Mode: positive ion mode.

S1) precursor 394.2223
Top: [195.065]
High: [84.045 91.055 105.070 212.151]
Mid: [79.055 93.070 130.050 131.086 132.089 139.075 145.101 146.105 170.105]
Tentative composition C21H32NO6+. RT 586 s.
Assigned peaks: 79.055 = C6H7+; 84.045 = C4H6NO+; 91.055 = C7H7+; 93.070 = C7H9+; 105.070 = C8H9+; 130.050 = C5H8NO3+; 131.086 = C10H11+; 139.075 = C8H11O2+; 145.101 = C11H13+; 195.065 = C10H11O4+

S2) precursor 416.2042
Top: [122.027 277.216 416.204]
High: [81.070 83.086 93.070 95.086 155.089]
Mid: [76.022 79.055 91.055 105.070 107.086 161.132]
Tentative composition C21H31NNaO6+. Another ion of the same compound would help confirm this. RT 586 s.
Assigned peaks: 79.055 = C6H7+; 81.070 = C6H9+; 83.086 = C6H11+; 91.055 = C7H7+; 93.070 = C7H9+; 95.086 = C7H11+; 105.070 = C8H9+; 107.086 = C8H11+; 161.132 = C12H17+; 277.216 = C18H29O2+; 416.204 = C21H31NNaO6+ (precursor)

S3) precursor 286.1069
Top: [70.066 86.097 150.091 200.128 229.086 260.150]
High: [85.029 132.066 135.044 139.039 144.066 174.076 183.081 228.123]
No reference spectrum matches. Formula: undetermined. Small ions: 150.091 C9H12NO+, 144.066 C6H10NO3+, 139.039 C7H7O3+, 132.066 C5H10NO3+, 86.097 C5H12N+, 85.029 C4H5O2+. RT 587 s.

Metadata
Organism listed for the study: Streptomyces
Acquired on: Q Exactive
This injection: extract: methanol; genotype: wild type
Dataset: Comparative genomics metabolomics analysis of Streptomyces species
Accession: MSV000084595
